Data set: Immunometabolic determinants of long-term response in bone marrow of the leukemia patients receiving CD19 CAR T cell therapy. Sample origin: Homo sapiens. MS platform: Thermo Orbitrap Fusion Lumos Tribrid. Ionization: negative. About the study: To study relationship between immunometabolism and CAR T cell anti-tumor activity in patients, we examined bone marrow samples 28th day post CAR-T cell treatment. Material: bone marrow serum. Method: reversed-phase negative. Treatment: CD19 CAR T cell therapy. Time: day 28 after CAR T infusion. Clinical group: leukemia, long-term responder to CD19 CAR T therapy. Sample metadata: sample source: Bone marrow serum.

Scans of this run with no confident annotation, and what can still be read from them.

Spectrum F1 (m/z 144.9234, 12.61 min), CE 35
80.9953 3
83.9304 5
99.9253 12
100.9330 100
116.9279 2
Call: Likely inorganic or metal-containing ion. Confidence 0.80.

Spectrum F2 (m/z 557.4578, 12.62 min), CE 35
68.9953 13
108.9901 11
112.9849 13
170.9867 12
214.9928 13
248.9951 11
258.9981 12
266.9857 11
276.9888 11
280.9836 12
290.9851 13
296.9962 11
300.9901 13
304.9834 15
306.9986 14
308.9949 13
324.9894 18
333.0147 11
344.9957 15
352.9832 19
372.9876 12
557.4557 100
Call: Ion formula C36H61O4-; adduct and structure open. A better scan would help confirm this. Much of the strong signal is not assigned to this ion. The spectrum may be mixed.

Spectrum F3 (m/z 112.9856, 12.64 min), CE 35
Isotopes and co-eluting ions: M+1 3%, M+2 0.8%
44.9977 76
68.9953 100 CF3-
Call: [M-H]- of C2HF3O2, probably Trifluoroacetic acid, O=C(O)C(F)(F)F. Class: Carboxylic acids and derivatives. Confidence 0.81.
Possible structures for C2HF3O2 [M-H]- (probability): Trifluoroacetic acid, O=C(O)C(F)(F)F: 81% | not listed: 19%

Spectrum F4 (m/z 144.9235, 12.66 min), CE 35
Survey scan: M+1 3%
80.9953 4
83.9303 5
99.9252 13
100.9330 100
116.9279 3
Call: Likely inorganic or metal-containing ion. Confidence 0.80.

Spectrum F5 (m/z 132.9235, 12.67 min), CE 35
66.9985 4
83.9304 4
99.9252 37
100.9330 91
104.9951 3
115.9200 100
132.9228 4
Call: Likely inorganic or metal-containing ion. Confidence 0.80.

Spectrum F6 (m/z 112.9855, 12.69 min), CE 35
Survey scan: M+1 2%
44.9977 76
68.9953 100 CF3-
Call: [M-H]- of C2HF3O2, probably Trifluoroacetic acid, O=C(O)C(F)(F)F. Class: Carboxylic acids and derivatives. Confidence 0.81.
Possible structures for C2HF3O2 [M-H]- (probability): Trifluoroacetic acid, O=C(O)C(F)(F)F: 81% | not listed: 19%

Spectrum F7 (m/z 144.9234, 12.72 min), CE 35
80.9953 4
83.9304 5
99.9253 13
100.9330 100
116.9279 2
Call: Likely inorganic or metal-containing ion. Confidence 0.80.

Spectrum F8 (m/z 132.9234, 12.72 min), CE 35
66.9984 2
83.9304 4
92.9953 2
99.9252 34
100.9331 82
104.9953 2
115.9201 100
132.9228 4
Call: Likely inorganic or metal-containing ion. Confidence 0.80.

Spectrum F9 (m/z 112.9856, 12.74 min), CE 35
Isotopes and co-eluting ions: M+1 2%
44.9977 90
68.9953 100 CF3-
Call: [M-H]- of C2HF3O2, probably Trifluoroacetic acid, O=C(O)C(F)(F)F. Class: Carboxylic acids and derivatives. Confidence 0.81.
Possible structures for C2HF3O2 [M-H]- (probability): Trifluoroacetic acid, O=C(O)C(F)(F)F: 81% | not listed: 19%

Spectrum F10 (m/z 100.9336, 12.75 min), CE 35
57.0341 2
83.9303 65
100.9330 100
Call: Likely inorganic or metal-containing ion. Confidence 0.65.

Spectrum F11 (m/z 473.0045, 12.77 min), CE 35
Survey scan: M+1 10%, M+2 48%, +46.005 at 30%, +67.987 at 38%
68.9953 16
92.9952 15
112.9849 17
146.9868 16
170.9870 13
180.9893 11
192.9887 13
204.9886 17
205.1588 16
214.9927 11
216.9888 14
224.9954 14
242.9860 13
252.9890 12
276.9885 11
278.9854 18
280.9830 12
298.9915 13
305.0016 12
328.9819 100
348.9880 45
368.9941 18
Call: No confident formula. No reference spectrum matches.

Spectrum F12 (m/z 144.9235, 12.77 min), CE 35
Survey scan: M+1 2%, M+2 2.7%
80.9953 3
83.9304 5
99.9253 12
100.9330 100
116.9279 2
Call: Likely inorganic or metal-containing ion. Confidence 0.80.

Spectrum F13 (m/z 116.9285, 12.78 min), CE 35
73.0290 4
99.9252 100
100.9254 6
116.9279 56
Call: Likely inorganic or metal-containing ion. A better scan would help confirm this. Confidence 0.78.

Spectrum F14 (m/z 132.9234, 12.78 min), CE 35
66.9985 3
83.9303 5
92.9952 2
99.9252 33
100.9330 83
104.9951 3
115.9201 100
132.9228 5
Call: Likely inorganic or metal-containing ion. Confidence 0.80.

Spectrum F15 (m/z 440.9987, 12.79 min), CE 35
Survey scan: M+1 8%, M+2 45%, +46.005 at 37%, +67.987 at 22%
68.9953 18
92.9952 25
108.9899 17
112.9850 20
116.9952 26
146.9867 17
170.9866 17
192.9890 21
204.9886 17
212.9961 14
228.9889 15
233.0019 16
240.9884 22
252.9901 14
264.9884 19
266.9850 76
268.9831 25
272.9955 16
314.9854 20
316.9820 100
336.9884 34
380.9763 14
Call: Precursor loses C2H4O2 to 380.9763. No confident formula. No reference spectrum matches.
